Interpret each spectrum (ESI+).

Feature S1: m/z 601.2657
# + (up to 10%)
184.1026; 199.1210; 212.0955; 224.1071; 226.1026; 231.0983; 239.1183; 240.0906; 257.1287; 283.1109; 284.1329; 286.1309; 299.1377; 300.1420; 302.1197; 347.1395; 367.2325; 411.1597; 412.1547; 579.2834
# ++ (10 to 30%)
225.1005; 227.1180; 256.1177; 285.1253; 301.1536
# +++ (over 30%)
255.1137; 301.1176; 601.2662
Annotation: Likely formula C33H36N4O7 ([M+H]+, ion C33H37N4O7+). Likely class: Tetrapyrroles and derivatives. Elutes at 4.0 min.
Peaks: 224.1071 C15H14NO+; 227.1180 C14H15N2O+; 257.1287 C15H17N2O2+; 283.1109 C21H15O+; 285.1253 C19H15N3+•; 299.1377 C17H19N2O3+; 301.1176 C16H17N2O4+; 301.1536 C17H21N2O3+; 411.1597 C30H21NO+•; 601.2662 C33H37N4O7+ precursor

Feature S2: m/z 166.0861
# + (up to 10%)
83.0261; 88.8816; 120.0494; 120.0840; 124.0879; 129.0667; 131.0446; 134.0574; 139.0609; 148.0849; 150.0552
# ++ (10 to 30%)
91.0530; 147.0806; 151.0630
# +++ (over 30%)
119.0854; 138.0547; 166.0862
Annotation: Ion formula probably C9H12NO2+. A better scan would help confirm this. Elutes at 4.0 min.

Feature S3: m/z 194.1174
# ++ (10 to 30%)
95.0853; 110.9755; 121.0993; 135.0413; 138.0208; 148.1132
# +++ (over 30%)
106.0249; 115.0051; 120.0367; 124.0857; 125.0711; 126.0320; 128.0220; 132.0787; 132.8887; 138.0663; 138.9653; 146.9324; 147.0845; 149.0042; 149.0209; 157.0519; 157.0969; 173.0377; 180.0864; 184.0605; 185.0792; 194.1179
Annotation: Ion formula probably C11H16NO2+. Some main peaks are unassigned, so the spectrum may be mixed. Elutes at 4.0 min.

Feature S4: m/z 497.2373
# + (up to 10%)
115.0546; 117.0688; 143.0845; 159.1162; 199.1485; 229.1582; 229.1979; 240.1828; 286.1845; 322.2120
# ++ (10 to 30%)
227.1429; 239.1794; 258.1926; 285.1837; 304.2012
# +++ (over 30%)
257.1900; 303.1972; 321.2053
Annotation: Likely formula C25H36O10 ([M+H]+, ion C25H37O10+). Elutes at 4.1 min.
Peaks: 117.0688 C9H9+; 143.0845 C11H11+; 159.1162 C12H15+; 199.1485 C15H19+; 227.1429 C16H19O+; 229.1582 C16H21O+; 239.1794 C18H23+; 257.1900 C18H25O+; 285.1837 C19H25O2+; 321.2053 C19H29O4+

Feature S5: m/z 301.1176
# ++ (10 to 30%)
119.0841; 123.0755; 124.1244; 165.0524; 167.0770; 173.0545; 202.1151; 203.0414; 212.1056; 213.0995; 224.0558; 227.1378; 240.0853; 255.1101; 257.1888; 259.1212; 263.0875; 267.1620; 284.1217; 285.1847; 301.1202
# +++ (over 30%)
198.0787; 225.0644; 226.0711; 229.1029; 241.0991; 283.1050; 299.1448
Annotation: Ion formula probably C16H17N2O4+. Elutes at 4.1 min.

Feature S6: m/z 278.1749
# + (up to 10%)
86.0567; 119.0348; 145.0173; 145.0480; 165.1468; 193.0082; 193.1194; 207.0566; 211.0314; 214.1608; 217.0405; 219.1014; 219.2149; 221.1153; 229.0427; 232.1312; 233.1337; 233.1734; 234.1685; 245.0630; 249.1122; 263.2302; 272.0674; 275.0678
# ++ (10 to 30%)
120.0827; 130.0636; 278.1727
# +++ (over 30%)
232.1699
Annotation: Likely formula C16H23NO3 ([M+H]+, ion C16H24NO3+). Elutes at 4.1 min.
Peaks: 219.1014 C13H15O3+ (loss of C3H9N); 232.1699 C15H22NO+ (loss of CH2O2); 278.1727 C16H24NO3+ precursor

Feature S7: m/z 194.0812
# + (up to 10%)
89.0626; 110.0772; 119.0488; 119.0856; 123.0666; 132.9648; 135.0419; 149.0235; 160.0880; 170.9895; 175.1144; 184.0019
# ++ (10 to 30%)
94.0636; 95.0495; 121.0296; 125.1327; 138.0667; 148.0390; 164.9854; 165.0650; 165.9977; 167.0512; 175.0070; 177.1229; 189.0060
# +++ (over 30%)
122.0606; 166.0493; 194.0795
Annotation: Likely formula C10H11NO3 ([M+H]+, ion C10H12NO3+). Elutes at 4.2 min.
Peaks: 95.0495 C6H7O+ (loss of C4H5NO2); 119.0488 C8H7O+ (loss of C2H5NO2); 119.0856 C9H11+ (loss of CHNO3); 122.0606 C7H8NO+ (loss of C3H4O2); 138.0667 C8H10O2+•; 148.0390 C8H6NO2+ (loss of C2H6O); 149.0235 C8H5O3+ (loss of C2H7N); 166.0493 C8H8NO3+ (loss of C2H4); 194.0795 C10H12NO3+ precursor

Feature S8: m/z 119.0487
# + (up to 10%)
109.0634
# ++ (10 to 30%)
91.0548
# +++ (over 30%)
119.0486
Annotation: Likely formula C8H6O ([M+H]+, ion C8H7O+). Elutes at 4.2 min.
Peaks: 91.0548 C7H7+ (loss of CO); 119.0486 C8H7O+ precursor
Structure candidates for C8H6O [M+H]+, most likely first: Benzofuran, c1ccc2occc2c1, p=11%; other, p=89%

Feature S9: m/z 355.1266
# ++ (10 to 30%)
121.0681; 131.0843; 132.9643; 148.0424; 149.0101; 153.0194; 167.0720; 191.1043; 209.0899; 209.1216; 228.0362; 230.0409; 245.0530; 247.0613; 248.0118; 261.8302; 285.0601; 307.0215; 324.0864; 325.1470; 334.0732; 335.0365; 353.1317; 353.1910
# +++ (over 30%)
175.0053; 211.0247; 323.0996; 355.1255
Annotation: Ion formula probably C17H20N2NaO5+. A better scan would help confirm this. Elutes at 4.2 min.

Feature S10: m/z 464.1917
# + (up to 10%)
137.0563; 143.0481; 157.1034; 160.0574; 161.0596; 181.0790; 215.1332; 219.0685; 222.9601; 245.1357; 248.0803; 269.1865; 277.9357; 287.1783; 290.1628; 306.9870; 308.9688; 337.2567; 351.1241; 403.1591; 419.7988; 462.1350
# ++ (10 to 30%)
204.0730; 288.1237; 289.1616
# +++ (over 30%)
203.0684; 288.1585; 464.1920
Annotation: Ion formula probably C23H30NO9+. A better scan would help confirm this. Elutes at 4.3 min.

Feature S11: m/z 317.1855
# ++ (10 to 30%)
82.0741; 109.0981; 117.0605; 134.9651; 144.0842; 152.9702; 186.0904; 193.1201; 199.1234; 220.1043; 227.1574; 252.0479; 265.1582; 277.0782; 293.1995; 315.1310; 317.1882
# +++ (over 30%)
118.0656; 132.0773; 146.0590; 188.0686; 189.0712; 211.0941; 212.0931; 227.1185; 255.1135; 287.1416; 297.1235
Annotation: Ion formula probably C18H25N2O3+. A better scan would help confirm this. Elutes at 4.4 min.

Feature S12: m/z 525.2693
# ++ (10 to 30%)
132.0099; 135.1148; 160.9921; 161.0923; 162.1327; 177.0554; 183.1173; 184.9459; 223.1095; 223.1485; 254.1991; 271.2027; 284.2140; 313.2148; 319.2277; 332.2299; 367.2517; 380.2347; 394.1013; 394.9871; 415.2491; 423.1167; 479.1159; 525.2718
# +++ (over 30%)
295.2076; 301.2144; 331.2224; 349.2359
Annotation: Ion formula probably C27H41O10+. Elutes at 4.4 min.

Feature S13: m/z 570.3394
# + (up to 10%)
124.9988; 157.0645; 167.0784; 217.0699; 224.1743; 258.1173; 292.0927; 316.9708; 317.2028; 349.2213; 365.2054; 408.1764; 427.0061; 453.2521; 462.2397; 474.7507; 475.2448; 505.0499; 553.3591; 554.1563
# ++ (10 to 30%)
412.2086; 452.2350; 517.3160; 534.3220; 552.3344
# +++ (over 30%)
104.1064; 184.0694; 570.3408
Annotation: Composition C26H53NO10P+; not identified further. A better scan would help confirm this. Elutes at 4.4 min.

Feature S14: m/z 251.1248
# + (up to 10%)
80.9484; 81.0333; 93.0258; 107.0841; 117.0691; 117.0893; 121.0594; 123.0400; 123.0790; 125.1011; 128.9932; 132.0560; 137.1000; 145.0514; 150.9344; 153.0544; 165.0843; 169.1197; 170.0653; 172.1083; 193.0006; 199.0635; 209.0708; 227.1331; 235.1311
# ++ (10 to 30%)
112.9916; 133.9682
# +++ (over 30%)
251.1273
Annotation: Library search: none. No confident formula. Small ions: 81.0333 C5H5O+. Elutes at 4.4 min.

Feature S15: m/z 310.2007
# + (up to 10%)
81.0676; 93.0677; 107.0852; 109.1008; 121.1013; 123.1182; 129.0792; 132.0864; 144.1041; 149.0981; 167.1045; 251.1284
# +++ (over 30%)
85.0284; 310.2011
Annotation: Composition C17H28NO4+; not identified further. A better scan would help confirm this. Elutes at 4.5 min.
Peaks: 85.0284 C4H5O2+; 121.1013 C9H13+; 310.2011 C17H28NO4+ precursor

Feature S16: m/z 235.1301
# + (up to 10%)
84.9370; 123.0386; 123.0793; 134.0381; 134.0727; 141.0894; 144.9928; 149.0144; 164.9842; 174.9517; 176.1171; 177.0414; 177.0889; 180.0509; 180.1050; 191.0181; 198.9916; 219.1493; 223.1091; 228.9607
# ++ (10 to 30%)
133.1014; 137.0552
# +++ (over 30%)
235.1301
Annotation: Composition C12H20NaO3+; not identified further. This ion alone may not settle the call. Elutes at 4.5 min.

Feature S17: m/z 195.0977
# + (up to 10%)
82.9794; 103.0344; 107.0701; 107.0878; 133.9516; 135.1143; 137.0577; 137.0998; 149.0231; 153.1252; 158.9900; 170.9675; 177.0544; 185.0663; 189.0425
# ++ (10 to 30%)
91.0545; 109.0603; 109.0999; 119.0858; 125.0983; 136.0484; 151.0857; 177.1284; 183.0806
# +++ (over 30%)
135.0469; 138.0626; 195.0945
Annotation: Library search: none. No confident formula. Small ions: 151.0857 C8H11N2O+, 107.0701 C4H11O3+. Elutes at 4.5 min.

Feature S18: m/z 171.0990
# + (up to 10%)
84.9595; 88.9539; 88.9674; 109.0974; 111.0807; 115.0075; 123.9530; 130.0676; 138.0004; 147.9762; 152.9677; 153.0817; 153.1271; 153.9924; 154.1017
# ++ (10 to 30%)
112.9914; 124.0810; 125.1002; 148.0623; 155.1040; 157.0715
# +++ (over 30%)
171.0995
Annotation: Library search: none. No confident formula. Elutes at 4.5 min.

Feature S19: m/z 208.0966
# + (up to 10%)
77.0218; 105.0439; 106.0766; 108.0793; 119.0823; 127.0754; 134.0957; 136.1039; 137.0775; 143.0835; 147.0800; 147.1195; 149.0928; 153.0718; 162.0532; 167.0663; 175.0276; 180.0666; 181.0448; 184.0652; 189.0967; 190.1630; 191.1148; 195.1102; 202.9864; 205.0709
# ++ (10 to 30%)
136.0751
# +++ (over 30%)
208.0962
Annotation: Likely formula C11H13NO3 ([M+H]+, ion C11H14NO3+). Elutes at 4.6 min.
Peaks: 127.0754 C7H11O2+ (loss of C4H3NO); 134.0957 C9H12N+ (loss of C2H2O3); 136.0751 C8H10NO+ (loss of C3H4O2); 147.0800 C10H11O+ (loss of CH3NO2); 208.0962 C11H14NO3+ precursor
Structure candidates for C11H13NO3 [M+H]+, most likely first: ethyl 4-acetamidobenzoate, CCOC(=O)c1ccc(NC(C)=O)cc1, p=13%; other, p=87%

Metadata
Species: Homo sapiens
MS platform: maXis 4G
Study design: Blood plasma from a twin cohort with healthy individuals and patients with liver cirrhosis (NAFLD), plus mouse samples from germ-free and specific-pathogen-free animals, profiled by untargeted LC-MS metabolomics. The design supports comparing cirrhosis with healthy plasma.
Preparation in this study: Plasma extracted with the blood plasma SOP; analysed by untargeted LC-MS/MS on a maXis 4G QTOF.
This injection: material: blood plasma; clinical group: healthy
Project: Nobel twin study blood plasma
Keywords: blood, serum, twins, NAFLD, Cirrhosis
Repository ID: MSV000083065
